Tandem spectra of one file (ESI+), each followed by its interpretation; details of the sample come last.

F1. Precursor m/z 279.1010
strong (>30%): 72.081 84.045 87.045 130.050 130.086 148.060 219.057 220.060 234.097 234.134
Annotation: Small ions: 130.086 C6H12NO2+, 130.050 C5H8NO3+, 87.045 C4H7O2+, 84.045 C4H6NO+. Often a marker: 84.045 (glutamate or glutamine fragment); isomers are possible. tR 4.5 min.

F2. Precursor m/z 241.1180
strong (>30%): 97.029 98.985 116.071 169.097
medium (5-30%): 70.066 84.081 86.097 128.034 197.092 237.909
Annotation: Best ion formula, uncertain: C11H17N2O4+. Another ion of the same compound would help confirm this. Estimated probability 0.52. tR 4.5 min.
Peak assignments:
m/z 197.092 C9H13N2O3+ loss of C2H4O
m/z 169.097 C8H13N2O2+ loss of C3H4O2
m/z 128.034 C5H6NO3+
m/z 116.071 C5H10NO2+
m/z 97.029 C5H5O2+
m/z 86.097 C5H12N+
m/z 84.081 C5H10N+
m/z 70.066 C4H8N+

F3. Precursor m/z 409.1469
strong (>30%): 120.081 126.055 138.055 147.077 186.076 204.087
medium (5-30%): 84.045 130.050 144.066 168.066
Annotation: Likely formula C15H24N2O11 ([M+H]+, ion C15H25N2O11+). Estimated probability 0.76. tR 4.5 min.
Peak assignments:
m/z 204.087 C8H14NO5+
m/z 186.076 C8H12NO4+
m/z 168.066 C8H10NO3+
m/z 147.077 C5H11N2O3+
m/z 144.066 C6H10NO3+
m/z 138.055 C7H8NO2+
m/z 130.050 C5H8NO3+
m/z 126.055 C6H8NO2+
m/z 120.081 C8H10N+
m/z 84.045 C4H6NO+

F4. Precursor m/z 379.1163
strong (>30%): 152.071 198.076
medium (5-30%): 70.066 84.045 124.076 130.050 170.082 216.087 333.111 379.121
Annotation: Small ions: 170.082 C8H12NO3+, 152.071 C8H10NO2+, 130.050 C5H8NO3+, 124.076 C7H10NO+. tR 4.5 min.

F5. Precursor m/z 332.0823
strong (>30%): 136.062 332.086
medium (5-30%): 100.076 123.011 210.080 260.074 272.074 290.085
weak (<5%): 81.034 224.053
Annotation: Small ions: 136.062 C5H6N5+, 100.076 C5H10NO+, 81.034 C5H5O+. Often a marker: 136.062 (protonated adenine); isomers are possible. tR 4.5 min.

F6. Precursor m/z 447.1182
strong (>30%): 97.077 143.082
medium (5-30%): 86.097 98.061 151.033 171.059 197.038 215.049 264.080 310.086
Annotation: Tentatively Cephamycin C, COC1(NC(=O)CCCC(N)C(=O)O)C(=O)N2C(C(=O)O)=C(COC(N)=O)CSC21 (C16H22N4O9S, [M+H]+). Estimated probability 0.67. tR 4.5 min.
Possible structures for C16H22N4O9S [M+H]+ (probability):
Cephamycin C, COC1(NC(=O)CCCC(N)C(=O)O)C(=O)N2C(C(=O)O)=C(COC(N)=O)CSC21: 0.67
something else: 0.33
Peak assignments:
m/z 310.086 C13H16N3O4S+
m/z 264.080 C12H14N3O2S+
m/z 171.059 C7H11N2OS+
m/z 151.033 C7H7N2S+
m/z 143.082 C6H11N2O2+
m/z 98.061 C5H8NO+
m/z 97.077 C5H9N2+
m/z 86.097 C5H12N+

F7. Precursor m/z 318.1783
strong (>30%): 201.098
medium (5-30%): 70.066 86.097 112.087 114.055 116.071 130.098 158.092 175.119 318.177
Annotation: Small ions: 158.092 C6H12N3O2+, 130.098 C5H12N3O+, 116.071 C5H10NO2+, 114.055 C5H8NO2+, 112.087 C5H10N3+, 86.097 C5H12N+. tR 4.5 min.

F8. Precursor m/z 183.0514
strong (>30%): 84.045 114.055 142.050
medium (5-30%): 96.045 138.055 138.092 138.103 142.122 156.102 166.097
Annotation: Best ion formula, uncertain: C6H7N4O3+. This spectrum alone may not be enough to confirm it. tR 4.6 min.

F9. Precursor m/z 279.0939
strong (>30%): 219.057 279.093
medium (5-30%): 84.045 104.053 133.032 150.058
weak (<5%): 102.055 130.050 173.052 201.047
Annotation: Small ions: 130.050 C5H8NO3+, 84.045 C4H6NO+. Often a marker: 84.045 (glutamate or glutamine fragment); isomers are possible. tR 4.6 min.

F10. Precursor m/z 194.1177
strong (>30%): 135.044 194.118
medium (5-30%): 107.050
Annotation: [M]+ of C11H16NO2; a weak lead is (4-carboxyphenyl)methyl-trimethylazanium, C[N+](C)(C)Cc1ccc(C(=O)O)cc1 or something close to it. Estimated probability 0.52. tR 4.6 min.
Possible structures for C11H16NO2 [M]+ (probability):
(4-carboxyphenyl)methyl-trimethylazanium, C[N+](C)(C)Cc1ccc(C(=O)O)cc1: 0.34
(3-carboxyphenyl)methyl-trimethylazanium, C[N+](C)(C)Cc1cccc(C(=O)O)c1: 0.06
something else: 0.60
Peak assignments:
m/z 194.118 C11H16NO2+ (precursor)
m/z 135.044 C8H7O2+ loss of C3H9N
m/z 107.050 C7H7O+ loss of C4H9NO

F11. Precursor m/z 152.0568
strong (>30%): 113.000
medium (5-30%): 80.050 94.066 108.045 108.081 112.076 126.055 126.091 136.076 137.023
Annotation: Best ion formula, uncertain: C5H6N5O+. This scan alone may not settle the call. Much of the strong signal is not assigned to this ion. tR 4.6 min.

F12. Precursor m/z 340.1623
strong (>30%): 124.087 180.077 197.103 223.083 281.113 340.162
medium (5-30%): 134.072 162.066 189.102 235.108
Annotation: Tentative formulas, best first: C14H22N5O5+, score 0.14. Small ions: 162.066 C8H8N3O+, 134.072 C7H8N3+, 124.087 C6H10N3+. tR 4.6 min.

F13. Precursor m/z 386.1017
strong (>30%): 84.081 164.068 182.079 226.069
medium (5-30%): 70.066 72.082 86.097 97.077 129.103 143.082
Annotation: Tentative formulas, best first: C15H20N3O7S+, score 0.41. Small ions: 143.082 C6H11N2O2+, 129.103 C6H13N2O+, 86.097 C5H12N+. Often a marker: 86.097 (leucine or isoleucine immonium); isomers are possible. tR 4.7 min.

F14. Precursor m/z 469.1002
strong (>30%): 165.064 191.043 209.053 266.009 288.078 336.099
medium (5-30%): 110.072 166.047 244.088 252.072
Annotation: [M+Na]+ of C16H22N4O9S; probably Cephamycin C, COC1(NC(=O)CCCC(N)C(=O)O)C(=O)N2C(C(=O)O)=C(COC(N)=O)CSC21 or a near isomer. Estimated probability 0.83. tR 4.7 min.
Possible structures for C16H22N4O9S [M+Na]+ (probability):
Cephamycin C, COC1(NC(=O)CCCC(N)C(=O)O)C(=O)N2C(C(=O)O)=C(COC(N)=O)CSC21: 0.43
COC1C(=O)N2C(C(=O)O)=C(COC(N)=O)C(NC(=O)CCCC(N)C(=O)O)SC12: 0.04
something else: 0.53
Peak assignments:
m/z 336.099 C13H19N3NaO4S+
m/z 288.078 C12H15N3NaO2S+
m/z 252.072 C8H14NO8+
m/z 209.053 C7H10N2NaO4+
m/z 191.043 C7H8N2NaO3+
m/z 166.047 C6H9NNaO3+
m/z 165.064 C6H10N2NaO2+
m/z 110.072 C5H8N3+

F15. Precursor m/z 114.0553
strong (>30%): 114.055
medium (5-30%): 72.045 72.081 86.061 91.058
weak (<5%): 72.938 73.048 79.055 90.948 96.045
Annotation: Likely formula C5H7NO2 ([M+H]+, ion C5H8NO2+). tR 4.7 min.

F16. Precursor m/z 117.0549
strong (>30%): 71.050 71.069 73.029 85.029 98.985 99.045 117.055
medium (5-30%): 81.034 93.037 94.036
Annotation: Likely formula C5H8O3 ([M+H]+, ion C5H9O3+). Estimated probability 0.74. tR 4.7 min.
Peak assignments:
m/z 117.055 C5H9O3+ (precursor)
m/z 99.045 C5H7O2+ loss of H2O
m/z 85.029 C4H5O2+ loss of CH4O
m/z 81.034 C5H5O+ loss of 2 H2O
m/z 73.029 C3H5O2+ loss of C2H4O
m/z 71.050 C4H7O+ loss of CH2O2

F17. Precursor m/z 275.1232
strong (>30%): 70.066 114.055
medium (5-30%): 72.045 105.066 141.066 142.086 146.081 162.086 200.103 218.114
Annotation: Likely formula C11H18N2O6 ([M+H]+, ion C11H19N2O6+). Likely class: Carboxylic acids and derivatives. Estimated probability 0.76. tR 4.8 min.
Peak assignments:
m/z 146.081 C6H12NO3+
m/z 142.086 C7H12NO2+
m/z 141.066 C6H9N2O2+
m/z 114.055 C5H8NO2+
m/z 105.066 C3H9N2O2+
m/z 72.045 C3H6NO+
m/z 70.066 C4H8N+

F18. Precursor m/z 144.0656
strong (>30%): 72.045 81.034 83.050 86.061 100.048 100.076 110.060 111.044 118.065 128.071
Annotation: Ion formula C6H10NO3+; adduct and structure open. Estimated probability 0.99. tR 4.8 min.
Peak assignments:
m/z 100.076 C5H10NO+ loss of CO2
m/z 86.061 C4H8NO+ loss of C2H2O2
m/z 83.050 C5H7O+ loss of CH3NO2
m/z 81.034 C5H5O+ loss of CH5NO2
m/z 72.045 C3H6NO+ loss of C3H4O2

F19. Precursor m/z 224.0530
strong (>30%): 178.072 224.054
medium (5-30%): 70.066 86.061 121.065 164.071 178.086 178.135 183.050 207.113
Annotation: Best ion formula, uncertain: C8H11NNaO5+. Another ion of the same compound would help confirm this. tR 4.8 min.

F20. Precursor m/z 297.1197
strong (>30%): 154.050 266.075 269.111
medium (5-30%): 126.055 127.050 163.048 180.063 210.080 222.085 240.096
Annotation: Small ions: 154.050 C7H8NO3+, 127.050 C5H7N2O2+, 126.055 C6H8NO2+. tR 4.8 min.

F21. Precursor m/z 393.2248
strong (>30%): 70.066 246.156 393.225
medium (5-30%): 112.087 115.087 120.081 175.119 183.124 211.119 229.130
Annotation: [M+H]+ of C18H28N6O4; a weak lead is Ala-Arg-Phe, CC(N)C(=O)NC(CCCN=C(N)N)C(=O)NC(Cc1ccccc1)C(=O)O or something close to it. Likely class: Polypeptides. Estimated probability 0.67. tR 4.8 min.
Possible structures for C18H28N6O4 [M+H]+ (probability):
Ala-Arg-Phe, CC(N)C(=O)NC(CCCN=C(N)N)C(=O)NC(Cc1ccccc1)C(=O)O: 0.67
something else: 0.33
Peak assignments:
m/z 393.225 C18H29N6O4+ (precursor)
m/z 246.156 C9H20N5O3+
m/z 229.130 C9H17N4O3+
m/z 211.119 C9H15N4O2+
m/z 183.124 C8H15N4O+
m/z 175.119 C6H15N4O2+
m/z 120.081 C8H10N+
m/z 115.087 C5H11N2O+
m/z 112.087 C5H10N3+
m/z 70.066 C4H8N+

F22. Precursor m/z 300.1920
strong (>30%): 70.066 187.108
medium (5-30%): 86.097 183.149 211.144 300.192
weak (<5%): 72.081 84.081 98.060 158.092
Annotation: Likely formula C14H25N3O4 ([M+H]+, ion C14H26N3O4+). Likely class: Carboxylic acids and derivatives. Estimated probability 1.00. tR 4.8 min.
Possible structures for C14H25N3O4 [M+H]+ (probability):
Ile-Pro-Ala, CCC(C)C(N)C(=O)N1CCCC1C(=O)NC(C)C(=O)O: 0.16
Leu-Pro-Ala, CC(C)CC(N)C(=O)N1CCCC1C(=O)NC(C)C(=O)O: 0.11
something else: 0.73
Peak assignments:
m/z 300.192 C14H26N3O4+ (precursor)
m/z 211.144 C11H19N2O2+ loss of C3H7NO2
m/z 187.108 C8H15N2O3+
m/z 183.149 C10H19N2O+
m/z 158.092 C6H12N3O2+
m/z 86.097 C5H12N+
m/z 70.066 C4H8N+

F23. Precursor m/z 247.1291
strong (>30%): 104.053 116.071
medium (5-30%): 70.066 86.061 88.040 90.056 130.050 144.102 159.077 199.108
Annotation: Likely formula C10H18N2O5 ([M+H]+, ion C10H19N2O5+). Likely class: Carboxylic acids and derivatives. Estimated probability 0.80. tR 4.8 min.
Peak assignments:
m/z 199.108 C9H15N2O3+ loss of CH4O2
m/z 159.077 C6H11N2O3+ loss of C4H8O2
m/z 144.102 C7H14NO2+
m/z 130.050 C5H8NO3+
m/z 116.071 C5H10NO2+
m/z 90.056 C3H8NO2+
m/z 88.040 C3H6NO2+
m/z 86.061 C4H8NO+
m/z 70.066 C4H8N+

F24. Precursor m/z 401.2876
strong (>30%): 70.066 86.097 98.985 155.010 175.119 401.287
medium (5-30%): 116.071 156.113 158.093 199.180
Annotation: [M+H]+ of C18H36N6O4; a weak lead is Ile-Arg-Leu, CCC(C)C(N)C(=O)NC(CCCN=C(N)N)C(=O)NC(CC(C)C)C(=O)O or something close to it. Likely class: Polypeptides. Estimated probability 0.52. tR 4.8 min.
Peak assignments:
m/z 401.287 C18H37N6O4+ (precursor)
m/z 199.180 C11H23N2O+
m/z 175.119 C6H15N4O2+
m/z 158.093 C6H12N3O2+
m/z 156.113 C7H14N3O+
m/z 116.071 C5H10NO2+
m/z 86.097 C5H12N+
m/z 70.066 C4H8N+

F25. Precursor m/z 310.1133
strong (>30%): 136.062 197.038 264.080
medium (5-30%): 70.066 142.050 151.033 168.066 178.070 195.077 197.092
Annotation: Best ion formula, uncertain: C11H20NO9+. Another ion of the same compound would help confirm this. Much of the strong signal is not assigned to this ion. tR 4.8 min.

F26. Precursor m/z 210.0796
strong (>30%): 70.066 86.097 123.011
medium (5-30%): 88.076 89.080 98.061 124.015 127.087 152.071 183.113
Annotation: Tentatively 3[N-Morpholino]propane sulfonic acid, O=S(=O)(O)CCCN1CCOCC1 (C7H15NO4S, [M+H]+). This spectrum alone may not be enough to confirm it. Estimated probability 0.65. tR 4.9 min.
Possible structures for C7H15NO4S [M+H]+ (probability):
3[N-Morpholino]propane sulfonic acid, O=S(=O)(O)CCCN1CCOCC1: 0.65
something else: 0.35
Peak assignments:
m/z 123.011 C3H7O3S+ loss of C4H9NO
m/z 98.061 C5H8NO+
m/z 88.076 C4H10NO+
m/z 86.097 C5H12N+
m/z 70.066 C4H8N+

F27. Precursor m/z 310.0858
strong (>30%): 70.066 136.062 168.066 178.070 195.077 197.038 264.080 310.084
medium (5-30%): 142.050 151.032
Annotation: Neutral losses: CH2O2 to 264.080. Small ions: 168.066 C8H10NO3+, 142.050 C6H8NO3+. tR 4.9 min.

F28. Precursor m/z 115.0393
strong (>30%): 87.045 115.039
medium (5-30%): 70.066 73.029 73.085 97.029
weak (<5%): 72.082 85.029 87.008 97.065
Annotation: Neutral losses: H2O to 97.029, CO to 87.045, C2H4 to 87.008, C2H2O to 73.029. Small ions: 97.029 C5H5O2+, 87.045 C4H7O2+, 87.008 C3H3O3+, 85.029 C4H5O2+. tR 4.9 min.

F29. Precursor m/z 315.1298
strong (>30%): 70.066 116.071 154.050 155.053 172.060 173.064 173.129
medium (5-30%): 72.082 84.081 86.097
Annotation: Likely formula C12H18N4O6 ([M+H]+, ion C12H19N4O6+). This scan alone may not settle the call. Estimated probability 0.80. tR 5.0 min.
Peak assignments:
m/z 173.129 C8H17N2O2+
m/z 172.060 C7H10NO4+
m/z 154.050 C7H8NO3+
m/z 116.071 C5H10NO2+
m/z 86.097 C5H12N+
m/z 84.081 C5H10N+
m/z 72.082 C4H10N+
m/z 70.066 C4H8N+

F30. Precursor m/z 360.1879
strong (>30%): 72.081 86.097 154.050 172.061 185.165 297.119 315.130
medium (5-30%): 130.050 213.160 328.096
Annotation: Neutral losses: C2H7N to 315.130. Small ions: 172.061 C7H10NO4+, 154.050 C7H8NO3+, 130.050 C5H8NO3+, 86.097 C5H12N+. Often a marker: 86.097 (leucine or isoleucine immonium); isomers are possible. tR 5.0 min.

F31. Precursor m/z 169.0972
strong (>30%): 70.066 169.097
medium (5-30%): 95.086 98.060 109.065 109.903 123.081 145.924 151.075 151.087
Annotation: Tentatively Cyclo(-Ala-Pro), CC1N=C(O)C2CCCN2C1=O (C8H12N2O2, [M+H]+). Estimated probability 0.56. tR 5.0 min.
Possible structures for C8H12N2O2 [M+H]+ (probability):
Cyclo(-Ala-Pro), CC1N=C(O)C2CCCN2C1=O: 0.56
N-prop-2-enoylpyrrolidine-2-carboxamide, C=CC(=O)NC(=O)C1CCCN1: 0.04
something else: 0.40
Peak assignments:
m/z 169.097 C8H13N2O2+ (precursor)
m/z 151.087 C8H11N2O+ loss of H2O
m/z 109.065 C7H9O+ loss of CH4N2O
m/z 98.060 C5H8NO+ loss of C3H5NO
m/z 95.086 C7H11+ loss of CH2N2O2
m/z 70.066 C4H8N+ loss of C4H5NO2

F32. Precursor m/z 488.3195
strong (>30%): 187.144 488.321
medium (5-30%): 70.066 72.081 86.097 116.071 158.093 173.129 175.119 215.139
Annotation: Best ion formula, uncertain: C21H42N7O6+. Estimated probability 0.58. tR 5.1 min.
Peak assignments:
m/z 488.321 C21H42N7O6+ (precursor)
m/z 215.139 C10H19N2O3+
m/z 187.144 C9H19N2O2+
m/z 175.119 C6H15N4O2+
m/z 173.129 C8H17N2O2+
m/z 158.093 C6H12N3O2+
m/z 116.071 C5H10NO2+
m/z 86.097 C5H12N+
m/z 72.081 C4H10N+
m/z 70.066 C4H8N+

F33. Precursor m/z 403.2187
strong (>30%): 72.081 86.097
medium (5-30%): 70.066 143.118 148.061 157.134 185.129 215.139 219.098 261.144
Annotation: Likely formula C17H30N4O7 ([M+H]+, ion C17H31N4O7+). Estimated probability 0.85. tR 5.1 min.
Possible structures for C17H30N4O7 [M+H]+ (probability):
CC(C)CC(NC(=O)C(C)N)C(=O)NC(C)C(=O)NC(CCC(=O)O)C(=O)O: 0.05
CC(C)CC(N)C(=O)NC(C)C(=O)NC(C)C(=O)NC(CCC(=O)O)C(=O)O (in silico): 0.05
something else: 0.90
Peak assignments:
m/z 219.098 C8H15N2O5+
m/z 215.139 C10H19N2O3+
m/z 185.129 C9H17N2O2+
m/z 157.134 C8H17N2O+
m/z 148.061 C5H10NO4+
m/z 143.118 C7H15N2O+
m/z 86.097 C5H12N+
m/z 72.081 C4H10N+
m/z 70.066 C4H8N+

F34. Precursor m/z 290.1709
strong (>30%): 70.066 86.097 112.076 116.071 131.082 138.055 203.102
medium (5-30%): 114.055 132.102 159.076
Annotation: Best ion formula, uncertain: C12H24N3O5+. Estimated probability 0.71. tR 5.1 min.
Peak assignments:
m/z 203.102 C8H15N2O4+ loss of C4H9NO
m/z 159.076 C6H11N2O3+
m/z 138.055 C7H8NO2+
m/z 132.102 C6H14NO2+
m/z 131.082 C5H11N2O2+
m/z 116.071 C5H10NO2+
m/z 114.055 C5H8NO2+
m/z 112.076 C6H10NO+
m/z 86.097 C5H12N+
m/z 70.066 C4H8N+

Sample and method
Species: Streptomyces clavuligerus
Sample: strain: ATCC 27064
Study: Streptomyces clavuligerus Lab
Tags: Specialized metabolites
